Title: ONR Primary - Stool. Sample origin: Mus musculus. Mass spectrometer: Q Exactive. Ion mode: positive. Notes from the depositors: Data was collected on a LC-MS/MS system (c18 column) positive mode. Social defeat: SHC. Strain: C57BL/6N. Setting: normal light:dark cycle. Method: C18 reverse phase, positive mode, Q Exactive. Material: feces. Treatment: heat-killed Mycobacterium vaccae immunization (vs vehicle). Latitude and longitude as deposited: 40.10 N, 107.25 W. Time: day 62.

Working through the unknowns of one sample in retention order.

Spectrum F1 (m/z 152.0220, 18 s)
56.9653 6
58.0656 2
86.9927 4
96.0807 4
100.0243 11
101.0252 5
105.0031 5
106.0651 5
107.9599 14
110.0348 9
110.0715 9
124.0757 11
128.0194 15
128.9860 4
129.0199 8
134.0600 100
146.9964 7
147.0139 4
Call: No confident match or formula.

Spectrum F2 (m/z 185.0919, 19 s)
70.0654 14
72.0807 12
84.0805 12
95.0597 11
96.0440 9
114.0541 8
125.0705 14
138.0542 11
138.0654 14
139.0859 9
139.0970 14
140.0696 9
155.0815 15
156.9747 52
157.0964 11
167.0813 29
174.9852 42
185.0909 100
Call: Ion C8H13N2O3+, likely [M+H]+ of C8H12N2O3; structure open.

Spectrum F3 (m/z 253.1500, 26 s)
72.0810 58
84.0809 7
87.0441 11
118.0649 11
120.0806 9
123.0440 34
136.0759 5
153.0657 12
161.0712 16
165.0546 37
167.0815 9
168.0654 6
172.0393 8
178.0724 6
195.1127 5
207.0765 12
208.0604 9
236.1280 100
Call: Low-mass fragments fit 84.0809 C5H10N+, 72.0810 C4H10N+.

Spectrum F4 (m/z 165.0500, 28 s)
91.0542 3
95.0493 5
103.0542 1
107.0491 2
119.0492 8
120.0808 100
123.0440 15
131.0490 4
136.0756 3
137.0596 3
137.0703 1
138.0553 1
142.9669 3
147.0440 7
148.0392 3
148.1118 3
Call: Unassigned.

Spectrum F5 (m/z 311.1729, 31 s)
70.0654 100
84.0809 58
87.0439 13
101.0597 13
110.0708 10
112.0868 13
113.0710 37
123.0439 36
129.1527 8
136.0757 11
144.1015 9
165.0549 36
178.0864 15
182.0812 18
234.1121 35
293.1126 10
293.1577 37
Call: Low-mass fragments fit 136.0757 C8H10NO+, 123.0439 C7H7O2+, 113.0710 C5H9N2O+, 112.0868 C5H10N3+, 110.0708 C5H8N3+, 101.0597 C5H9O2+, 87.0439 C4H7O2+, 84.0809 C5H10N+, 70.0654 C4H8N+. Possible markers: 84.0809 (lysine or pipecolate immonium), 70.0654 (proline immonium).

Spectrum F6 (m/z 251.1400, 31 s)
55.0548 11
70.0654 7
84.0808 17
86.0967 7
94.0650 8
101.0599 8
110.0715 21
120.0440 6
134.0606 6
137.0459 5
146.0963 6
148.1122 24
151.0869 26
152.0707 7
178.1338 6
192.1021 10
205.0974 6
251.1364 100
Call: Neutral losses: C2H6O to 205.0974. Low-mass fragments fit 152.0707 C8H10NO2+, 151.0869 C8H11N2O+, 148.1122 C10H14N+, 146.0963 C10H12N+, 101.0599 C5H9O2+, 94.0650 C6H8N+, 86.0967 C5H12N+, 84.0808 C5H10N+, 70.0654 C4H8N+, 55.0548 C4H7+. Possible markers: 86.0967 (leucine or isoleucine immonium), 84.0808 (lysine or pipecolate immonium), 70.0654 (proline immonium).

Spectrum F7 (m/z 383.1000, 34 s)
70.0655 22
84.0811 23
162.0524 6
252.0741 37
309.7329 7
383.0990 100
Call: Formula candidates: C17H20ClN2O6+ 0.29. Low-mass fragments fit 84.0811 C5H10N+, 70.0655 C4H8N+. Possible markers: 84.0811 (lysine or pipecolate immonium), 70.0655 (proline immonium).

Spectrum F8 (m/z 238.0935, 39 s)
58.0656 4
65.0827 2
72.0810 11
73.0835 2
101.1068 2
107.0489 8
121.0648 16
131.8782 2
132.0806 14
149.0598 3
172.9369 2
178.0864 4
192.0645 4
192.0877 100 C8H10N5O+
219.8996 2
220.1328 9
221.1360 4
238.0933 16 C9H12N5O3+ precursor
Call: Best ion formula, uncertain: C9H12N5O3+.
Structure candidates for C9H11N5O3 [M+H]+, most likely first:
- Sepiapterin, CC(O)C(=O)C1=Nc2c([nH]c(N)nc2=O)NC1: 0.23
- not listed: 0.77
